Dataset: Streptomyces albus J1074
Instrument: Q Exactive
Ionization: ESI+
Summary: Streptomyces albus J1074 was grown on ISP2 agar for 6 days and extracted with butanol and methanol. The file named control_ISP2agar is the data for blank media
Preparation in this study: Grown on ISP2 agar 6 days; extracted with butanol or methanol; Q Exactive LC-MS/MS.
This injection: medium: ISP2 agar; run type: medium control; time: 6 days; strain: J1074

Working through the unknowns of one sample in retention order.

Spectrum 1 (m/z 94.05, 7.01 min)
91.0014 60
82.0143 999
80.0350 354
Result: Reads as magnesium adduct ion (MgC4H8N+). Estimated probability 0.63.

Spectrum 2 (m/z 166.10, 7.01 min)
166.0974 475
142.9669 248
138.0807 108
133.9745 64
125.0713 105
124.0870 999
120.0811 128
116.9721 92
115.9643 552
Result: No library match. No formula scored well.

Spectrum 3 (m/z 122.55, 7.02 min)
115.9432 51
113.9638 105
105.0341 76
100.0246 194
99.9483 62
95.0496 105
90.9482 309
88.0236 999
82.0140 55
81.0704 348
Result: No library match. No formula scored well.

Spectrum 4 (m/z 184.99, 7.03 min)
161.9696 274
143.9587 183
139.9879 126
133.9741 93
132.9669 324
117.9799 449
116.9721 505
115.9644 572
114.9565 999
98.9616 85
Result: Reads as inorganic or metal-containing ion. Estimated probability 0.80.

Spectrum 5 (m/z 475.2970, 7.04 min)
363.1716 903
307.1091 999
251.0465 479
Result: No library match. No formula scored well.

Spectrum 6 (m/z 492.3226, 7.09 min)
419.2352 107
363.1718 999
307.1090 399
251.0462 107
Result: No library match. No formula scored well.

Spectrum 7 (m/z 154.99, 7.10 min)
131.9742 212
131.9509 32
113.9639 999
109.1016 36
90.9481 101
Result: Reads as inorganic or metal-containing ion. Estimated probability 0.80.

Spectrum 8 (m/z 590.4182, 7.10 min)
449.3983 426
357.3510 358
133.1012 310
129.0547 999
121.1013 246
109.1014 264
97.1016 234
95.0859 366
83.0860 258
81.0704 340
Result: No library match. No formula scored well. By mass alone: 133.1012 C10H13+, 121.1013 C9H13+, 109.1014 C8H13+, 97.1016 C7H13+, 95.0859 C7H11+, 83.0860 C6H11+, 81.0704 C6H9+.

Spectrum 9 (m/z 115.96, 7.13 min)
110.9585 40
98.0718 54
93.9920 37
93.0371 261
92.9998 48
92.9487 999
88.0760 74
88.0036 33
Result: Reads as inorganic or metal-containing ion. Estimated probability 0.80.

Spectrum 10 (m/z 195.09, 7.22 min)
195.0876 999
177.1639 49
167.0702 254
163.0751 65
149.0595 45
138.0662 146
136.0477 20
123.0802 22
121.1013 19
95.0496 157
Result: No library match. No formula scored well. By mass alone: 121.1013 C9H13+.

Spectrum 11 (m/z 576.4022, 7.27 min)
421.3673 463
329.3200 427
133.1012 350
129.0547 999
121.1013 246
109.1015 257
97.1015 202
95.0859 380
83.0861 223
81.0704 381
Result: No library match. No formula scored well. By mass alone: 133.1012 C10H13+, 121.1013 C9H13+, 109.1015 C8H13+, 97.1015 C7H13+, 95.0859 C7H11+, 83.0861 C6H11+, 81.0704 C6H9+.

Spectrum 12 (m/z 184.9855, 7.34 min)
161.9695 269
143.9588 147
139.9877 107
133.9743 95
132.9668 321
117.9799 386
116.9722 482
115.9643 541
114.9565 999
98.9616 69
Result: Reads as inorganic or metal-containing ion. Estimated probability 0.80.

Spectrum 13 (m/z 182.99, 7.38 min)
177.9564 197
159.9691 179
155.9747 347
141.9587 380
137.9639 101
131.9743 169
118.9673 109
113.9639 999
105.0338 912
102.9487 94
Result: Reads as inorganic or metal-containing ion. Estimated probability 0.80.

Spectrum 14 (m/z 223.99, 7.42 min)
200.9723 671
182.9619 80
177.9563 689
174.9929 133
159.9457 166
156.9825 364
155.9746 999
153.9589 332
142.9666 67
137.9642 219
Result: Reads as inorganic or metal-containing ion. Estimated probability 0.80.

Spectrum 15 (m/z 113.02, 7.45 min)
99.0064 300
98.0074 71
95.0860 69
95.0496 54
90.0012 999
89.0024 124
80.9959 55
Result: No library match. No formula scored well.

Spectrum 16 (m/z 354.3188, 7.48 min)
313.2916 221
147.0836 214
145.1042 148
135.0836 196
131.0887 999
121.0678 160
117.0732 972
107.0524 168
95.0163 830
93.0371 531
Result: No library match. No formula scored well.

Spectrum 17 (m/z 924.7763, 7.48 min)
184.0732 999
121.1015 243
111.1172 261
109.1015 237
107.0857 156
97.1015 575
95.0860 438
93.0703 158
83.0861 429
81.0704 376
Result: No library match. No formula scored well. By mass alone: 121.1015 C9H13+, 111.1172 C8H15+, 109.1015 C8H13+, 107.0857 C8H11+, 97.1015 C7H13+, 95.0860 C7H11+, 93.0703 C7H9+, 83.0861 C6H11+, 81.0704 C6H9+.

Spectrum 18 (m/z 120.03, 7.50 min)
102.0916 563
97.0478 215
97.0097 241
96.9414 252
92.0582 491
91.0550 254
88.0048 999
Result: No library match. No formula scored well.

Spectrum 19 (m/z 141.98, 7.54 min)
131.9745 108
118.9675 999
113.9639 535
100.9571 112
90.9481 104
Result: Reads as inorganic or metal-containing ion. Estimated probability 0.80.

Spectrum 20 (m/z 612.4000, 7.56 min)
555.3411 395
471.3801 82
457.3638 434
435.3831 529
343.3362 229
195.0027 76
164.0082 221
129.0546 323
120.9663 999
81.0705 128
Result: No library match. No formula scored well. By mass alone: 81.0705 C6H9+.

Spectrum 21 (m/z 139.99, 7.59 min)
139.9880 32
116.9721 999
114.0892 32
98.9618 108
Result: Reads as inorganic or metal-containing ion. Estimated probability 0.80.

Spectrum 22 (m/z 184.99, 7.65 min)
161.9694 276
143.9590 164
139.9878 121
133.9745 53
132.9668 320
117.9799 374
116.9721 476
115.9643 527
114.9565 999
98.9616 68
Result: Reads as inorganic or metal-containing ion. Estimated probability 0.80.

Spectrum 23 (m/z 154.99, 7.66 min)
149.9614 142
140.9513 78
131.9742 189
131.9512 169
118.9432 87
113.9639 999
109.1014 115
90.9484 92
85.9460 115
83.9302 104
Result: Reads as inorganic or metal-containing ion. Estimated probability 0.80.

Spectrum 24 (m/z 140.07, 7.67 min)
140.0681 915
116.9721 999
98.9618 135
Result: Reads as inorganic or metal-containing ion. Estimated probability 0.80.

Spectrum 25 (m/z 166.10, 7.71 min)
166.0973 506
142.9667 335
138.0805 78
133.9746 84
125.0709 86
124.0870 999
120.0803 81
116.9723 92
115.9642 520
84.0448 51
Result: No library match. No formula scored well.

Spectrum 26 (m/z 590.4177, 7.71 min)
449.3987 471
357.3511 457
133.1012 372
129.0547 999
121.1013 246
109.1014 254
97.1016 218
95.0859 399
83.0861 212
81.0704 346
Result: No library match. No formula scored well. By mass alone: 133.1012 C10H13+, 121.1013 C9H13+, 109.1014 C8H13+, 97.1016 C7H13+, 95.0859 C7H11+, 83.0861 C6H11+, 81.0704 C6H9+.

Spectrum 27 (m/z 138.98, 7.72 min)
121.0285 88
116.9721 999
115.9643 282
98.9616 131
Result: Reads as nickel adduct ion (NiC4H5N2+). Estimated probability 0.85.

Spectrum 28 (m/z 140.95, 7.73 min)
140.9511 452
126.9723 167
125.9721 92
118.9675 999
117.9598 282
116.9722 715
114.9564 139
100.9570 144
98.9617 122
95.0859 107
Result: Reads as inorganic or metal-containing ion. Estimated probability 0.80.

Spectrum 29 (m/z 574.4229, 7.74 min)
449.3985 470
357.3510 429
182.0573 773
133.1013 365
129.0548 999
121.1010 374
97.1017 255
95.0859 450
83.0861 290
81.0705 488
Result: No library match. No formula scored well. By mass alone: 133.1013 C10H13+, 121.1010 C9H13+, 97.1017 C7H13+, 95.0859 C7H11+, 83.0861 C6H11+, 81.0705 C6H9+.

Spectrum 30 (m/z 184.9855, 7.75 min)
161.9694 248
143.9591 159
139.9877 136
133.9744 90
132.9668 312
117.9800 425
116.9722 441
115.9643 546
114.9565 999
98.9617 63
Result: Reads as inorganic or metal-containing ion. Estimated probability 0.80.

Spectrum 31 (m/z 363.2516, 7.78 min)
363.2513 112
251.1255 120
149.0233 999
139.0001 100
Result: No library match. No formula scored well.

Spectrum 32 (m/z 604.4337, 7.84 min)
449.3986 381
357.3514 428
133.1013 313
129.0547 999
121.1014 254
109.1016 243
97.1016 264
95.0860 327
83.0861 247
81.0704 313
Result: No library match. No formula scored well. By mass alone: 133.1013 C10H13+, 121.1014 C9H13+, 109.1016 C8H13+, 97.1016 C7H13+, 95.0860 C7H11+, 83.0861 C6H11+, 81.0704 C6H9+.

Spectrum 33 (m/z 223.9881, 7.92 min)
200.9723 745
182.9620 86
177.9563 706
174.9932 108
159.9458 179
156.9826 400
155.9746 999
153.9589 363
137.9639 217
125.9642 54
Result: Reads as inorganic or metal-containing ion. Estimated probability 0.80.

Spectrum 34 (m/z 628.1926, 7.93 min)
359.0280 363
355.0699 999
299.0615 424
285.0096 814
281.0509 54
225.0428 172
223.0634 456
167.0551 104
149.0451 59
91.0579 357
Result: Reads as siloxane background ion. Estimated probability 0.95.
